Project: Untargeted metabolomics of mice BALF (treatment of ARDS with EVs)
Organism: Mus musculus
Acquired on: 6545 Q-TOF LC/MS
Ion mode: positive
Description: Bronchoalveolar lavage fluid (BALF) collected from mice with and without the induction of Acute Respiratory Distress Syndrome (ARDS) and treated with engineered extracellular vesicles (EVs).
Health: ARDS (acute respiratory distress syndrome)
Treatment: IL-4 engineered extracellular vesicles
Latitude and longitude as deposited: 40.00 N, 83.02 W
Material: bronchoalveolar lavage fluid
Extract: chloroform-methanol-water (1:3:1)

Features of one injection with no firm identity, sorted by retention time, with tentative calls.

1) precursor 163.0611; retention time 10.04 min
133.051;1.000 C5H9O4+ loss of CH2O, 84.959;0.480, 163.060;0.192 precursor, 149.046;0.088 C5H9O5+ loss of CH2, 89.060;0.054 C4H9O2+ loss of C2H2O3, 103.004;0.041 C3H3O4+ loss of C3H8O, 70.979;0.029, 57.069;0.025
Assignment: Tentative composition C6H11O5+. Confidence 0.87.

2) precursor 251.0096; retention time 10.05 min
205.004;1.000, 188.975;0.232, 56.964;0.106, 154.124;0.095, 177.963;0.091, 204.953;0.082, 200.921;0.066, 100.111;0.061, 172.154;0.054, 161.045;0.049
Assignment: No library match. Formula: undetermined. Mass differences fit CH2O2 to 205.004.

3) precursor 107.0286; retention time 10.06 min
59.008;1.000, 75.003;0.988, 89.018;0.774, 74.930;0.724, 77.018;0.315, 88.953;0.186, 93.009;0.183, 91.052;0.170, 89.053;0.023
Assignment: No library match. Formula: undetermined. Mass differences fit H2O to 89.018, CH2O to 77.018, CH4O to 75.003.

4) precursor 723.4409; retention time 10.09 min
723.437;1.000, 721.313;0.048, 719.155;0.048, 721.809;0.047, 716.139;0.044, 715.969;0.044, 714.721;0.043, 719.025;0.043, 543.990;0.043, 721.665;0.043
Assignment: Tentative composition C32H67O17+. A better scan would help confirm this.

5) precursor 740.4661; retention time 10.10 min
133.086;1.000 C6H13O3+ (piece *CCOCCOCCO), 89.060;0.731 C4H9O2+ (piece *CCOCCO), 177.112;0.343 C8H17O4+ (piece *CCOCCOCCOCCO), 121.100;0.179, 81.034;0.167 C5H5O+, 83.050;0.151 C5H7O+, 91.053;0.139 C7H7+, 55.055;0.139 C4H7+, 728.786;0.098, 729.727;0.097
Assignment: Likely HO-PEG16-OH, OCCOCCOCCOCCOCCOCCOCCOCCOCCOCCOCCOCCOCCOCCOCCOCCO (C32H66O17, [M+NH4]+). Confidence 0.82.
Candidates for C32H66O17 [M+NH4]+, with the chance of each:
HO-PEG16-OH, OCCOCCOCCOCCOCCOCCOCCOCCOCCOCCOCCOCCOCCOCCOCCOCCO 82%
not listed 18%

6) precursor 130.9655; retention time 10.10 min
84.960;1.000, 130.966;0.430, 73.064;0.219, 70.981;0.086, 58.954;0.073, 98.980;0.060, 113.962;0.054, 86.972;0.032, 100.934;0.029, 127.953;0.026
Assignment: Likely inorganic or metal-containing ion. A better scan would help confirm this. Confidence 0.68.

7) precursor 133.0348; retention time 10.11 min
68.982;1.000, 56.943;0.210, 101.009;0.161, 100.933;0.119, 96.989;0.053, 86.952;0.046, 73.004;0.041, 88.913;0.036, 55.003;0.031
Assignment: Likely magnesium adduct ion: MgC3H9O4+. Confidence 0.74.

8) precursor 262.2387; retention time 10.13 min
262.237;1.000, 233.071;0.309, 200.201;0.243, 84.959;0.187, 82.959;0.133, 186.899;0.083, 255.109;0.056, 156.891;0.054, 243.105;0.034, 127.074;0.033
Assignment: Tentative composition C14H32NO3+. A better scan would help confirm this.
